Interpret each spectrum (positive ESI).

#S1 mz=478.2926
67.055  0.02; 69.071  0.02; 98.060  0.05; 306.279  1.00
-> [M+H]+ of C23H44NO7P; a weak lead is GP-NAE 18:2, CCCCCC=CCC=CCCCCCCCC(=O)NCCOP(=O)(O)OCC(O)CO or something close to it. CE 27.5.
Structure candidates for C23H44NO7P [M+H]+, most likely first: 0.67 GP-NAE 18:2, CCCCCC=CCC=CCCCCCCCC(=O)NCCOP(=O)(O)OCC(O)CO; 0.33 other
Fragment ions: m/z 98.060 C5H8NO+; m/z 306.279 C20H36NO+ (loss of C3H9O6P)

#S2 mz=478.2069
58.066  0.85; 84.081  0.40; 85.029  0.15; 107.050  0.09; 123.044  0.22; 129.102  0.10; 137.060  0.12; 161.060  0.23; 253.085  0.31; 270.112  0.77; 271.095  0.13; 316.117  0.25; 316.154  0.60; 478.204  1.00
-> Losses from the precursor: C6H10O5 to 316.154. Low-mass fragments fit 129.102 C6H13N2O+, 123.044 C7H7O2+, 107.050 C7H7O+, 85.029 C4H5O2+, 84.081 C5H10N+. CE 27.5.

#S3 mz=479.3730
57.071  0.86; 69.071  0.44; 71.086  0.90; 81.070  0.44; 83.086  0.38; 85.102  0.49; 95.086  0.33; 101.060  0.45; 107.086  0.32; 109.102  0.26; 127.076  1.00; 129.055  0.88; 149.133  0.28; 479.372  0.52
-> Low-mass fragments fit 149.133 C11H17+, 129.055 C6H9O3+, 127.076 C7H11O2+, 109.102 C8H13+, 107.086 C8H11+, 101.060 C5H9O2+, 95.086 C7H11+, 85.102 C6H13+, 81.070 C6H9+, 69.071 C5H9+. CE 27.5.

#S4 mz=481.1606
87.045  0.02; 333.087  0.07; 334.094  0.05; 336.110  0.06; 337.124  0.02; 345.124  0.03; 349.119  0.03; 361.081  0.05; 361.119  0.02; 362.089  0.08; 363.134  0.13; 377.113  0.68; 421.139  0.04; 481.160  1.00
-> Ranked ion formulas (unconfirmed): C25H25N2O8+ (score 0.68, explains 95%). If C25H25N2O8+: main product ions: 421.139 C23H21N2O6+, 377.113 C21H17N2O5+, 363.134 C21H19N2O4+, 361.081 C20H13N2O5+, 349.119 C20H17N2O4+, 345.124 C21H17N2O3+, 333.087 C19H13N2O4+. CE 27.5.

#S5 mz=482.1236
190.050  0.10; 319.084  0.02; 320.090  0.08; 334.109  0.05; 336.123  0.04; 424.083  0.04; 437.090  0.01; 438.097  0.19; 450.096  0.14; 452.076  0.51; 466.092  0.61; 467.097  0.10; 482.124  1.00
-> Tentative composition C28H20NO7+. CE 27.5.
Fragment ions: m/z 190.050 C10H8NO3+; m/z 334.109 C20H16NO4+ (loss of C8H4O3); m/z 424.083 C25H14NO6+ (loss of C3H6O); m/z 438.097 C26H16NO6+ (loss of C2H4O); m/z 450.096 C27H16NO6+ (loss of CH4O); m/z 452.076 C26H14NO7+ (loss of C2H6); m/z 466.092 C27H16NO7+ (loss of CH4); m/z 482.124 C28H20NO7+ precursor

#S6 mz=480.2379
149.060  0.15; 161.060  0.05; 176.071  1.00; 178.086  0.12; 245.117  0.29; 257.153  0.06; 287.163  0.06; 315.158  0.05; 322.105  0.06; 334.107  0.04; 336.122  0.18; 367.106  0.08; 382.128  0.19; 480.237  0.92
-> Tentative composition C28H34NO6+. CE 27.5.
Fragment ions: m/z 149.060 C9H9O2+; m/z 161.060 C10H9O2+; m/z 176.071 C10H10NO2+; m/z 178.086 C10H12NO2+; m/z 245.117 C15H17O3+; m/z 257.153 C17H21O2+; m/z 287.163 C18H23O3+ (loss of C10H11NO3); m/z 334.107 C20H16NO4+ (loss of C8H18O2); m/z 336.122 C20H18NO4+ (loss of C8H16O2); m/z 382.128 C21H20NO6+ (loss of C7H14); m/z 480.237 C28H34NO6+ precursor

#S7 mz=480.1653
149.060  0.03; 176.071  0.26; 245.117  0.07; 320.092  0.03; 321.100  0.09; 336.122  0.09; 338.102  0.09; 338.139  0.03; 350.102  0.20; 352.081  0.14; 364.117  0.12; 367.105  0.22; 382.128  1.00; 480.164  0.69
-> Tentative composition C26H26NO8+. CE 27.5.
Fragment ions: m/z 176.071 C10H10NO2+; m/z 245.117 C15H17O3+; m/z 338.102 C19H16NO5+ (loss of C7H10O3); m/z 350.102 C20H16NO5+ (loss of C6H10O3); m/z 352.081 C19H14NO6+ (loss of C7H12O2); m/z 364.117 C21H18NO5+ (loss of C5H8O3); m/z 367.105 C20H17NO6+•; m/z 382.128 C21H20NO6+ (loss of C5H6O2); m/z 480.164 C26H26NO8+ precursor

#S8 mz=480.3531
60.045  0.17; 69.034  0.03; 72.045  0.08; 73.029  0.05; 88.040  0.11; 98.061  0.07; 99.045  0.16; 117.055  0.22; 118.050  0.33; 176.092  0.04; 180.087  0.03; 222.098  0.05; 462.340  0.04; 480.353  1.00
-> Tentative composition C24H50NO8+. CE 27.5.
Fragment ions: m/z 60.045 C2H6NO+; m/z 69.034 C4H5O+; m/z 72.045 C3H6NO+; m/z 73.029 C3H5O2+; m/z 88.040 C3H6NO2+; m/z 98.061 C5H8NO+; m/z 99.045 C5H7O2+; m/z 117.055 C5H9O3+; m/z 118.050 C4H8NO3+; m/z 176.092 C7H14NO4+; m/z 180.087 C6H14NO5+; m/z 222.098 C8H16NO6+; m/z 480.353 C24H50NO8+ precursor

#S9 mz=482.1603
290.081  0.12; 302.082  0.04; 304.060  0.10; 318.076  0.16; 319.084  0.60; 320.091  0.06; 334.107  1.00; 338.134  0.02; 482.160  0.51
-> Ranked ion formulas (unconfirmed): C29H24NO6+ (score 0.67, explains 93%). If C29H24NO6+: peaks explained: 334.107 C20H16NO4+, 320.091 C19H14NO4+, 318.076 C19H12NO4+, 304.060 C18H10NO4+, 290.081 C18H12NO3+. CE 27.5.

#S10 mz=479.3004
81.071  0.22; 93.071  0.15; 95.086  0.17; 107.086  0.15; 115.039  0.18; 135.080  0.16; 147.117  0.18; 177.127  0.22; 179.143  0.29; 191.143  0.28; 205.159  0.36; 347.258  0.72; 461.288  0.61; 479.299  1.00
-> Losses from the precursor: C5H8O4 to 347.258. Low-mass fragments fit 147.117 C11H15+, 135.080 C9H11O+, 115.039 C5H7O3+, 107.086 C8H11+, 95.086 C7H11+, 93.071 C7H9+, 81.071 C6H9+. CE 27.5.

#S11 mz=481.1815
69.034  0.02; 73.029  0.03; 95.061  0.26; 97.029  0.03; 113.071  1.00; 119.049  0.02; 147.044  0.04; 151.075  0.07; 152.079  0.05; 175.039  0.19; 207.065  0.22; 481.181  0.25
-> Ranked ion formulas (unconfirmed): C22H29N2O10+ (score 0.67, explains 94%). Top candidate: [M+H]+ of C22H28N2O10. If C22H29N2O10+: fragment formulas: 207.065 C11H11O4+, 175.039 C10H7O3+, 151.075 C9H11O2+, 147.044 C9H7O2+, 113.071 C5H9N2O+, 95.061 C5H7N2+. CE 27.5.

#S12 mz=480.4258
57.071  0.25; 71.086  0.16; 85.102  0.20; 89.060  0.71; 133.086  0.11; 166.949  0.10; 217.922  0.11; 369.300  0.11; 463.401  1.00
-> [M+NH4]+ of C26H54O6; a weak lead is 2-[2-[2-[2-(2-hexadecoxyethoxy)ethoxy]ethoxy]ethoxy]ethanol, CCCCCCCCCCCCCCCCOCCOCCOCCOCCOCCO or something close to it. CE 27.5.
Structure candidates for C26H54O6 [M+NH4]+, most likely first: 0.39 2-[2-[2-[2-(2-hexadecoxyethoxy)ethoxy]ethoxy]ethoxy]ethanol, CCCCCCCCCCCCCCCCOCCOCCOCCOCCOCCO; 0.61 other
Fragment ions: m/z 57.071 C4H9+; m/z 71.086 C5H11+; m/z 85.102 C6H13+; m/z 463.401 C26H55O6+ (loss of NH3)

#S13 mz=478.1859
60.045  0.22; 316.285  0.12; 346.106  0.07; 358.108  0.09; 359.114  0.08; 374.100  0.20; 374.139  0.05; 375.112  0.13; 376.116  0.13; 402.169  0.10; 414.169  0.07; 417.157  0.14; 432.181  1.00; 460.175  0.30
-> Tentative composition C27H28NO7+. CE 27.5.
Fragment ions: m/z 60.045 C2H6NO+; m/z 358.108 C22H16NO4+ (loss of C5H12O3); m/z 374.139 C23H20NO4+ (loss of C4H8O3); m/z 375.112 C22H17NO5+•; m/z 402.169 C25H24NO4+ (loss of C2H4O3); m/z 414.169 C26H24NO4+ (loss of CH2O2 + H2O); m/z 417.157 C25H23NO5+•; m/z 432.181 C26H26NO5+ (loss of CH2O2); m/z 460.175 C27H26NO6+ (loss of H2O)

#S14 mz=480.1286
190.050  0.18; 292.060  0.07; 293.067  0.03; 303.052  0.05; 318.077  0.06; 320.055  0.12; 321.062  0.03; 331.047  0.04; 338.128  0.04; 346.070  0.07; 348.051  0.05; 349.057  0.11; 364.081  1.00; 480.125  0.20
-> Ranked ion formulas (unconfirmed): C25H22NO9+ (score 0.75, explains 90%). If C25H22NO9+: fragment formulas: 364.081 C20H14NO6+, 349.057 C16H13O9+, 348.051 C19H10NO6+, 346.070 C20H12NO5+, 320.055 C18H10NO5+, 318.077 C19H12NO4+, 292.060 C17H10NO4+, 190.050 C10H8NO3+. CE 27.5.

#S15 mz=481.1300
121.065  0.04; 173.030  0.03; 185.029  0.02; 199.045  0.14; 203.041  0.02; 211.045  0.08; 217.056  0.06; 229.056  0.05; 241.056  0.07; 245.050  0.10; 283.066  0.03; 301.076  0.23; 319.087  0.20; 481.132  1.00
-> Ranked ion formulas (unconfirmed): C17H25N2O14+ (score 0.88, explains 94%). Top candidate: [M+H]+ of C17H24N2O14. If C17H25N2O14+: fragment formulas: 319.087 C9H19O12+, 301.076 C9H17O11+, 283.066 C9H15O10+, 245.050 C6H13O10+, 241.056 C7H13O9+, 229.056 C6H13O9+, 217.056 C5H13O9+, 211.045 C6H11O8+, 199.045 C5H11O8+, 185.029 C4H9O8+, 173.030 C3H9O8+, 121.065 C8H9O+. CE 27.5.

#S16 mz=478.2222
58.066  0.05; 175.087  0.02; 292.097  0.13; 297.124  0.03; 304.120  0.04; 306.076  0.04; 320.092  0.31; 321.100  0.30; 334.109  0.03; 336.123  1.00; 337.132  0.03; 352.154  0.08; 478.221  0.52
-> Tentative composition C28H32NO6+. CE 27.5.
Fragment ions: m/z 58.066 C3H8N+; m/z 292.097 C18H14NO3+ (loss of C10H18O3); m/z 320.092 C19H14NO4+ (loss of C9H18O2); m/z 321.100 C19H15NO4+•; m/z 336.123 C20H18NO4+ (loss of C8H14O2); m/z 352.154 C21H22NO4+ (loss of C7H10O2); m/z 478.221 C28H32NO6+ precursor

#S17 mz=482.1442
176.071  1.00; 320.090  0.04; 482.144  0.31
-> Ranked ion formulas (unconfirmed): C25H24NO9+ (score 0.86, explains 100%). CE 27.5.

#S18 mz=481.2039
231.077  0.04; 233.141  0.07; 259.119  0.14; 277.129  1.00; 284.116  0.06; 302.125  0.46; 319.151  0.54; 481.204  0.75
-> Ranked ion formulas (unconfirmed): C19H33N2O12+ (score 0.15, explains 92%). Losses from the precursor: C6H10O5 to 319.151. CE 27.5.

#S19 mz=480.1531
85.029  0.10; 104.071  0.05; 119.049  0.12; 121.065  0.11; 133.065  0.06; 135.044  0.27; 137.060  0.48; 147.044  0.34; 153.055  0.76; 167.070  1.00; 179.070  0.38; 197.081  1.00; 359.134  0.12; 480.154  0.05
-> Ranked ion formulas (unconfirmed): C19H30NO11S+ (score 0.43, explains 100%). Low-mass fragments fit 153.055 C8H9O3+, 121.065 C8H9O+, 85.029 C4H5O2+. CE 27.5.

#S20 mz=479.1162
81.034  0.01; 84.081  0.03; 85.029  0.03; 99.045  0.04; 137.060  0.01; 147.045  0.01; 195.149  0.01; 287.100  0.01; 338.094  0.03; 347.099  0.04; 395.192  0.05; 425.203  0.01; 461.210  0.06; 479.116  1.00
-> Low-mass fragments fit 99.045 C5H7O2+, 85.029 C4H5O2+, 84.081 C5H10N+, 81.034 C5H5O+. CE 27.5.

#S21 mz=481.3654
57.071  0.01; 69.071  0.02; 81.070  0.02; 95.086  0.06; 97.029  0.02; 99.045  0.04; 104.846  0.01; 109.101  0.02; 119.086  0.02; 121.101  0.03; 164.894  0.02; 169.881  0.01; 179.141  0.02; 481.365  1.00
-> Ranked ion formulas (unconfirmed): C30H50NaO3+ (score 0.24, explains 68%). Low-mass fragments fit 121.101 C9H13+, 119.086 C9H11+, 109.101 C8H13+, 99.045 C5H7O2+, 97.029 C5H5O2+, 95.086 C7H11+, 81.070 C6H9+. CE 27.5.

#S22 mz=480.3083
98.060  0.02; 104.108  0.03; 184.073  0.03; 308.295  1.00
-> [M+H]+ of C23H46NO7P; a weak lead is GP-NAE 18:1, CCCCCCCCC=CCCCCCCCC(=O)NCCOP(=O)(O)OCC(O)CO or something close to it. CE 27.5.
Structure candidates for C23H46NO7P [M+H]+, most likely first: 0.60 GP-NAE 18:1, CCCCCCCCC=CCCCCCCCC(=O)NCCOP(=O)(O)OCC(O)CO; 0.04 CCCCCCCCC=CCCCCCCCC(=O)C(CN)OP(=O)(O)OCC(O)CO; 0.36 other
Fragment ions: m/z 308.295 C20H38NO+ (loss of C3H9O6P)

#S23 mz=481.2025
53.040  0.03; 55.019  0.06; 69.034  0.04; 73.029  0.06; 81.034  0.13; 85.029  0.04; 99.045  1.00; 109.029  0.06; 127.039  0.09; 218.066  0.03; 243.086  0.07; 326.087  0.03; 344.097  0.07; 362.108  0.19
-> Low-mass fragments fit 127.039 C6H7O3+, 109.029 C6H5O2+, 99.045 C5H7O2+. CE 27.5.

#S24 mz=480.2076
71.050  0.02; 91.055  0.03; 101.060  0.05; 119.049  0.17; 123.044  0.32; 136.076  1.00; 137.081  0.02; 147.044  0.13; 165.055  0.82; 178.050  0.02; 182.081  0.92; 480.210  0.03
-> Low-mass fragments fit 136.076 C8H10NO+, 123.044 C7H7O2+, 101.060 C5H9O2+. CE 27.5.

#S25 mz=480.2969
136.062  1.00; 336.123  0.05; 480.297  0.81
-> Tentative composition C27H38N5O3+. CE 27.5.
Fragment ions: m/z 136.062 C5H6N5+; m/z 480.297 C27H38N5O3+ precursor

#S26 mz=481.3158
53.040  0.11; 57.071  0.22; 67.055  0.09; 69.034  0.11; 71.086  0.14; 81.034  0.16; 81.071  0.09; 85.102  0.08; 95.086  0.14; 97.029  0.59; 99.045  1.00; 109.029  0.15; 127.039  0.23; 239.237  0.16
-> Ranked ion formulas (unconfirmed): C27H45O7+ (score 0.76, explains 69%). Top candidate: [M+H]+ of C27H44O7. If C27H45O7+: assigned ions: 239.237 C16H31O+, 127.039 C6H7O3+, 109.029 C6H5O2+, 99.045 C5H7O2+, 97.029 C5H5O2+, 95.086 C7H11+, 85.102 C6H13+, 81.071 C6H9+, 81.034 C5H5O+, 71.086 C5H11+, 69.034 C4H5O+, 67.055 C5H7+, 57.071 C4H9+, 53.040 C4H5+. CE 27.5.

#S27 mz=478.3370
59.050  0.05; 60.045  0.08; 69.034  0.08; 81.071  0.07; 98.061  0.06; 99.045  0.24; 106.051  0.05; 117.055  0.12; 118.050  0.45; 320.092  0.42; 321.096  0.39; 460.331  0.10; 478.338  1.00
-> Low-mass fragments fit 118.050 C4H8NO3+, 117.055 C5H9O3+, 99.045 C5H7O2+, 98.061 C5H8NO+. CE 27.5.

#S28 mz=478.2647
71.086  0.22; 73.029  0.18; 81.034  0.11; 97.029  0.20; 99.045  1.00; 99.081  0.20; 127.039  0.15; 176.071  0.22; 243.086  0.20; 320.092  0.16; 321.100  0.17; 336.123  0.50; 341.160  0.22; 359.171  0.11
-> Tentative composition C22H40NO10+. CE 27.5.
Fragment ions: m/z 71.086 C5H11+; m/z 73.029 C3H5O2+; m/z 81.034 C5H5O+; m/z 97.029 C5H5O2+; m/z 99.045 C5H7O2+; m/z 99.081 C6H11O+; m/z 127.039 C6H7O3+; m/z 176.071 C10H10NO2+; m/z 243.086 C11H15O6+; m/z 359.171 C17H27O8+ (loss of C5H13NO2)

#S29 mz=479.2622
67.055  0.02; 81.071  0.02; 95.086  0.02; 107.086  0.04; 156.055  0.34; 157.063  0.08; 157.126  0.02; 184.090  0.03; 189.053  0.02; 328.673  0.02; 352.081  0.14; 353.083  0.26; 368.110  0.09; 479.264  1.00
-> Low-mass fragments fit 107.086 C8H11+, 95.086 C7H11+, 81.071 C6H9+. CE 27.5.

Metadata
Source given for the study: Coptis chinensis
Instrument: Q Exactive
Project: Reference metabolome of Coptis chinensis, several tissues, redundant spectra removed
